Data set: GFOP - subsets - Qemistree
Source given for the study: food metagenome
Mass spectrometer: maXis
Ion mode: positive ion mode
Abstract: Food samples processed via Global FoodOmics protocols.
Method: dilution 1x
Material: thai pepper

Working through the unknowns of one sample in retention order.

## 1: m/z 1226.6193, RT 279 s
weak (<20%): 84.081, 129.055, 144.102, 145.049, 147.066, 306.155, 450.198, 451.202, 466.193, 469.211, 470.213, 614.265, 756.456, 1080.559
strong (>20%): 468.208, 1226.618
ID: Ion formula probably C57H96NO27+. This ion alone may not settle the call. Confidence 0.84.

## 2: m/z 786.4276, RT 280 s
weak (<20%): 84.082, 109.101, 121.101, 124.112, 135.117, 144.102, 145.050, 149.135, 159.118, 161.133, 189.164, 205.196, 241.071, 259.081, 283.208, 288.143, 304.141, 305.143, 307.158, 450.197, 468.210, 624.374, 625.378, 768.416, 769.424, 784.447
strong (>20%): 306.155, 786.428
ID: Precursor loses C6H10O5 to 624.374. By mass alone: 161.133 C12H17+, 144.102 C7H14NO2+, 121.101 C9H13+. No confident formula. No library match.

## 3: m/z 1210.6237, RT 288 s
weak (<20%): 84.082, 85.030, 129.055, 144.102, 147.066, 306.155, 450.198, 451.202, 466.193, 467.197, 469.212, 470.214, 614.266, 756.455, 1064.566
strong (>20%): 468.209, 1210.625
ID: Ion formula probably C57H96NO26+. Confidence 0.54.

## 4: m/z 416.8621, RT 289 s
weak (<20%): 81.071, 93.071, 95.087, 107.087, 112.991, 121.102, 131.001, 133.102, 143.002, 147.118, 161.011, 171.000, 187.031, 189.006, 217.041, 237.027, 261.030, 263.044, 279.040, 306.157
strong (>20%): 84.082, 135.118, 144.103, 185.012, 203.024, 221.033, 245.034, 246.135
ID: By mass alone: 144.103 C7H14NO2+, 135.118 C10H15+, 133.102 C10H13+, 121.102 C9H13+. No confident formula. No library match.

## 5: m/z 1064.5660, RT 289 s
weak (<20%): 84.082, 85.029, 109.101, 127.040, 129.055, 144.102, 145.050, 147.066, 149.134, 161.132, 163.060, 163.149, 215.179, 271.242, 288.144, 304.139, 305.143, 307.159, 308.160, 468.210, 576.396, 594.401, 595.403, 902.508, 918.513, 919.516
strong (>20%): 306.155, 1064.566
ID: By mass alone: 144.102 C7H14NO2+, 129.055 C6H9O3+, 84.082 C5H10N+. No confident formula. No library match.

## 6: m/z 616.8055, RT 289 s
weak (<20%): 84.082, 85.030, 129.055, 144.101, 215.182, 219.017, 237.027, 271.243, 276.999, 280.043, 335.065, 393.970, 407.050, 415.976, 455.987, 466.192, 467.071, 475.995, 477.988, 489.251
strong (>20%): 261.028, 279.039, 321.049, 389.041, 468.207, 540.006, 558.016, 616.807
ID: No confident formula. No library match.

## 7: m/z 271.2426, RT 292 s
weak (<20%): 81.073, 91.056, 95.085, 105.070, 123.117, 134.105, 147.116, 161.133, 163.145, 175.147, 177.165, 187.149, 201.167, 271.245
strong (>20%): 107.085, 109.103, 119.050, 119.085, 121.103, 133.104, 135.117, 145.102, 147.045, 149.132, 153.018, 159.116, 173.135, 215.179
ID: By mass alone: 161.133 C12H17+, 145.102 C11H13+, 135.117 C10H15+, 123.117 C9H15+, 119.085 C9H11+, 107.085 C8H11+, 105.070 C8H9+. No confident formula. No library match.

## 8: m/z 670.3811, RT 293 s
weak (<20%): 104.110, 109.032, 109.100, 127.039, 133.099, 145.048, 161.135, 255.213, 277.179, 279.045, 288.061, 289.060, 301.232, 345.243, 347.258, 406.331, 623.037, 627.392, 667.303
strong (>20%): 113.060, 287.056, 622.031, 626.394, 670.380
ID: Precursor loses CO2 to 626.394. By mass alone: 127.039 C6H7O3+, 113.060 C6H9O2+. No confident formula. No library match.

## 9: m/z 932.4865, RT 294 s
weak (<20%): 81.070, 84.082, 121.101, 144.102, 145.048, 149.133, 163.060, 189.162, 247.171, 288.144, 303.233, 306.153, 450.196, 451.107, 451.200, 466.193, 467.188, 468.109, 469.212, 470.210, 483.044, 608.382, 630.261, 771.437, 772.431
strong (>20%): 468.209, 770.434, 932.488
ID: Precursor loses C6H10O5 to 770.434. By mass alone: 149.133 C11H17+, 121.101 C9H13+. No confident formula. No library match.

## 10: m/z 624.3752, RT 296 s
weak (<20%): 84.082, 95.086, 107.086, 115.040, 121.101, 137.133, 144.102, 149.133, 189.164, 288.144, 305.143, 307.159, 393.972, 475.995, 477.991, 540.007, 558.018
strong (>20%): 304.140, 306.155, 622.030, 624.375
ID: By mass alone: 144.102 C7H14NO2+, 121.101 C9H13+. No confident formula. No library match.

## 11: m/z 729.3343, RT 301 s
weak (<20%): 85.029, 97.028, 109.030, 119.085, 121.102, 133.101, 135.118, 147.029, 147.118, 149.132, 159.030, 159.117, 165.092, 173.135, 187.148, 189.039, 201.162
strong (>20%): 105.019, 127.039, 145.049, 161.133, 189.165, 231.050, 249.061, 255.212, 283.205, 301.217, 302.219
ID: Likely formula C35H52O16 ([M+H]+, ion C35H53O16+). Class: Prenol lipids. Confidence 0.90.
Ranked candidates for C35H52O16 [M+H]+: C=C1CC23CCC4C(C)(C(=O)OC5OC(COC(=O)CC(=O)O)C(O)C(O)C5O)CCCC4(C)C2CCC1(OC1OC(CO)C(O)C(O)C1O)C3 0.13 | something else 0.87

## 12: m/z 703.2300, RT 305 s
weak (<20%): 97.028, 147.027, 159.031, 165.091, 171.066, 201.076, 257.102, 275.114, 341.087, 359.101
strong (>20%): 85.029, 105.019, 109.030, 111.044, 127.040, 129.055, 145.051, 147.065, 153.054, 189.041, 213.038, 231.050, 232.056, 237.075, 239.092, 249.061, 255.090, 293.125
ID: Ion formula probably C27H43O21+. Class: Organooxygen compounds. Confidence 0.74.

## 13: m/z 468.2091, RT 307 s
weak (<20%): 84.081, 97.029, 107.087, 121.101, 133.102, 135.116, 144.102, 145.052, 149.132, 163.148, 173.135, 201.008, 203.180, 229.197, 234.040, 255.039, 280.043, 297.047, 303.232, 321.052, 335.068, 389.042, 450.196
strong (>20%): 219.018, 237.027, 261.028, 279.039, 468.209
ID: By mass alone: 144.102 C7H14NO2+, 121.101 C9H13+, 84.081 C5H10N+. No confident formula. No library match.

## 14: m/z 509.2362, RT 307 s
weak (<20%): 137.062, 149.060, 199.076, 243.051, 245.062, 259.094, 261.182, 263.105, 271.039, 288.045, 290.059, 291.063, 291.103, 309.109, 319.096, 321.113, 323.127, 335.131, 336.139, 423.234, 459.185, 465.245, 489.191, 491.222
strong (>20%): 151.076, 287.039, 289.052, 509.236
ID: Precursor loses CO2 to 465.245. Ion formula probably C24H38NaO10+. Confidence 0.84.

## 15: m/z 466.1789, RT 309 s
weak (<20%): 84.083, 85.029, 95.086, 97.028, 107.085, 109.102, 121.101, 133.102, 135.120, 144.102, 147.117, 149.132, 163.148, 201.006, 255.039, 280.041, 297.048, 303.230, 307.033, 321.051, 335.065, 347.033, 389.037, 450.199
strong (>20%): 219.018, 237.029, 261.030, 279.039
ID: By mass alone: 149.132 C11H17+, 121.101 C9H13+. No confident formula. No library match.

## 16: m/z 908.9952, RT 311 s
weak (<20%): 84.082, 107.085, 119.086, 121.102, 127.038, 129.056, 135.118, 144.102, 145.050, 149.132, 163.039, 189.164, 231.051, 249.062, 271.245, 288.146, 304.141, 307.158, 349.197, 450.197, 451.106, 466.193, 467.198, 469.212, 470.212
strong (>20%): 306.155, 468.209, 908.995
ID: By mass alone: 149.132 C11H17+, 144.102 C7H14NO2+, 129.056 C6H9O3+, 121.102 C9H13+, 119.086 C9H11+, 107.085 C8H11+. No confident formula. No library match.

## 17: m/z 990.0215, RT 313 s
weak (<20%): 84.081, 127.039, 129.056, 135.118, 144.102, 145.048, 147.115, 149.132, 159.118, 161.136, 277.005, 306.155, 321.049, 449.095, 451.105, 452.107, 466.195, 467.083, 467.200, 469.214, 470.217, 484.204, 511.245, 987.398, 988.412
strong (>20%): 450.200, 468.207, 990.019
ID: By mass alone: 159.118 C12H15+, 149.132 C11H17+, 84.081 C5H10N+. No confident formula. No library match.

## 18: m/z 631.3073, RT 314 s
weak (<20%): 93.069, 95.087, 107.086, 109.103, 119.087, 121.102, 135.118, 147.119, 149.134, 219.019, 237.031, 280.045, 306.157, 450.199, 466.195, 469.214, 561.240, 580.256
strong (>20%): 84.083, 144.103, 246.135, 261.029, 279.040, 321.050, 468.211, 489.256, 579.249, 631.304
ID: By mass alone: 144.103 C7H14NO2+, 121.102 C9H13+, 107.086 C8H11+. No confident formula. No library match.

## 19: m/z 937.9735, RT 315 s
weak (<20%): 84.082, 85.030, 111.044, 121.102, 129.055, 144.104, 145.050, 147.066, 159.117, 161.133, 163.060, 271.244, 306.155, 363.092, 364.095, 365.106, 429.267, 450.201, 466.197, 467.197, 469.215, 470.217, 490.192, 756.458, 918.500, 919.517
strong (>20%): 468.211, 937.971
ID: By mass alone: 161.133 C12H17+, 159.117 C12H15+, 129.055 C6H9O3+, 121.102 C9H13+. No confident formula. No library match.
